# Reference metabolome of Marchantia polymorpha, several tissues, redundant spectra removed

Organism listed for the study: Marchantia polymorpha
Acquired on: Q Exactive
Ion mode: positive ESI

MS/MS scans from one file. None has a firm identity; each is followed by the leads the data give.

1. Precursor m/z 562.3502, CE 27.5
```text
55.0548(4) C4H7+
60.0815(23) C3H10N+
79.0549(6) C6H7+
86.0968(64) C5H12N+
104.1074(100) C5H14NO+
125.0001(26) C2H6O4P+
184.0732(80) C5H15NO4P+
199.9776(6)
290.1791(7)
338.3852(7)
415.2948(6)
562.3492(16) C28H53NO8P+ precursor
```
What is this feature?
Likely the lipid PC 20:2 (C28H52NO8P, [M+H]+).

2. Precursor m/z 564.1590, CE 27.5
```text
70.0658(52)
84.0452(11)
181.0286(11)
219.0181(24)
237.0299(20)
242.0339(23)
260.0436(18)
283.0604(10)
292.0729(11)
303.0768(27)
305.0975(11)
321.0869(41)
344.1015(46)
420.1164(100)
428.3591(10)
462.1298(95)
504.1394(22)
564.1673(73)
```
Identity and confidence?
Mass differences fit C2H4O2 to 504.1394. By mass alone: 70.0658 C4H8N+. Possible markers: 70.0658 (proline immonium). Ranked ion formulas (unconfirmed): C26H27N3NaO10+ (82% of fragment height). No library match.

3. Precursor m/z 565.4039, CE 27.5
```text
79.0549(37) C6H7+
81.0704(44) C6H9+
91.0546(49) C7H7+
93.0703(62) C7H9+
95.0860(52) C7H11+
105.0702(91) C8H9+
107.0861(50) C8H11+
119.0858(100) C9H11+
121.1014(79) C9H13+
131.0854(52) C10H11+
133.1012(68) C10H13+
143.0857(36) C11H11+
145.1011(61) C11H13+
157.1016(53) C12H13+
169.1011(36) C13H13+
173.1328(35) C13H17+
209.1327(38) C16H17+
565.4030(89) C40H53O2+ precursor
```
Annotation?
[M+H]+ of C40H52O2; a weak lead is CC(C#CC1=C(C)CC(O)CC1(C)C)=CC=CC(C)=CC=CC=C(C)C=CC=C(C)C#CC1C(C)=CC(O)CC1(C)C or something close to it.
Ranked candidates: violaxanthin, CC(C=CC=C(C)C=CC12OC1(C)CC(O)CC2(C)C)=CC=CC=C(C)C=CC=C(C)C=CC12OC1(C)CC(O)CC2(C)C as [M+H-2H2O]+, p=0.05; CC(C#CC1=C(C)CC(O)CC1(C)C)=CC=CC(C)=CC=CC=C(C)C=CC=C(C)C#CC1C(C)=CC(O)CC1(C)C as [M+H]+, p=0.05; something else, p=0.90

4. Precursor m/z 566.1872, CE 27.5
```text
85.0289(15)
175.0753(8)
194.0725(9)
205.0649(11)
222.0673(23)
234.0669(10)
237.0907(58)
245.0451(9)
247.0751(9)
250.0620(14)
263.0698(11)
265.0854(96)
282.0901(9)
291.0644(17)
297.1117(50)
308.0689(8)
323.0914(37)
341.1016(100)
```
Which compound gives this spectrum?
C26H32NO13+; most likely C26H28O13 as [M+NH4]+. No structure assigned.

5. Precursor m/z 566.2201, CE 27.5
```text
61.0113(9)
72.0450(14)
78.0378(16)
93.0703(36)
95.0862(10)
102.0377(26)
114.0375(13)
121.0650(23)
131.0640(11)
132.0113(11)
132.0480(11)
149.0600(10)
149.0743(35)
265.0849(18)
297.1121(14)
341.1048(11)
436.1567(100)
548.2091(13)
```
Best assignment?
By mass alone: 121.0650 C8H9O+, 95.0862 C7H11+, 93.0703 C7H9+, 72.0450 C3H6NO+. Formula: undetermined. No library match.

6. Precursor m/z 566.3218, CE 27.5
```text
67.0551(35) C5H7+
69.0706(9) C5H9+
71.0737(18)
79.0548(17) C6H7+
81.0704(25) C6H9+
86.0971(100) C5H12N+
91.0548(35) C7H7+
93.0705(22) C7H9+
95.0860(26) C7H11+
104.1075(13) C5H14NO+
105.0704(19) C8H9+
119.0857(14) C9H11+
133.1012(8) C10H13+
146.9818(88) C2H5NaO4P+
188.0082(11) C4H8NNaO4P+
383.2568(19)
507.2478(93)
566.3191(28) C28H50NNaO7P+ precursor
```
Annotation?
C28H50NNaO7P+; most likely C28H50NO7P as [M+Na]+. No structure assigned.

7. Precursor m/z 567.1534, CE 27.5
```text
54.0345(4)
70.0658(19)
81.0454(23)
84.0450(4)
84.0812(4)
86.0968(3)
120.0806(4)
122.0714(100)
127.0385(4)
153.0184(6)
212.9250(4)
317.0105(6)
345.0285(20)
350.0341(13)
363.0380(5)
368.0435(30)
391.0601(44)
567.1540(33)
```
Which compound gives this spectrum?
By mass alone: 122.0714 C6H8N3+, 81.0454 C4H5N2+, 70.0658 C4H8N+. Possible markers: 70.0658 (proline immonium). Formula: undetermined. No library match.

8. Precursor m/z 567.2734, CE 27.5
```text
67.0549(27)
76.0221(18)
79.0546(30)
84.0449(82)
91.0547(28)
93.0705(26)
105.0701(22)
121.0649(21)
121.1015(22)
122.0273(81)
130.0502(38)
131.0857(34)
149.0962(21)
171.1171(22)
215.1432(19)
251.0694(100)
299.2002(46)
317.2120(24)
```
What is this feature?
By mass alone: 171.1171 C13H15+, 149.0962 C10H13O+, 131.0857 C10H11+, 130.0502 C5H8NO3+, 121.1015 C9H13+, 121.0649 C8H9O+, 105.0701 C8H9+, 93.0705 C7H9+, 91.0547 C7H7+, 84.0449 C4H6NO+, 79.0546 C6H7+, 67.0549 C5H7+. Possible markers: 91.0547 (benzyl or tropylium), 84.0449 (glutamate or glutamine fragment). Formula: undetermined. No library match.
